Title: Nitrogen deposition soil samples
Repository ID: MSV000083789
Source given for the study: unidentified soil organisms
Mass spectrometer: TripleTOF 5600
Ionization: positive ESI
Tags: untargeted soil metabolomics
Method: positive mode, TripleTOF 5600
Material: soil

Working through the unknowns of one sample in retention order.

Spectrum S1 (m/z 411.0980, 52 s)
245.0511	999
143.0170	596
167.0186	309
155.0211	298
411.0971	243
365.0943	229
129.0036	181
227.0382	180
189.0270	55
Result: Mass differences fit CH2O2 to 365.0943. Tentative formulas, best first: C16H19N4O7S+ 0.27; C19H20N2NaO5S+ 0.14.

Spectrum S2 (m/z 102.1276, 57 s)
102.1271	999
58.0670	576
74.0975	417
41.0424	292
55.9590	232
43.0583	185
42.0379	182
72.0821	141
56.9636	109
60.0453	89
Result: Best ion formula, uncertain: C6H16N+. This spectrum alone may not be enough to confirm it. Much of the strong signal is not assigned to this ion.

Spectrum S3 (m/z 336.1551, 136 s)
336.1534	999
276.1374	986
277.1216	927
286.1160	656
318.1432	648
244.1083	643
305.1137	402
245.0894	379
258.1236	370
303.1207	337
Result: Mass differences fit H2O to 318.1432, CH5N to 305.1137. Tentative formulas, best first: C12H28NNaO6P+ 0.09.
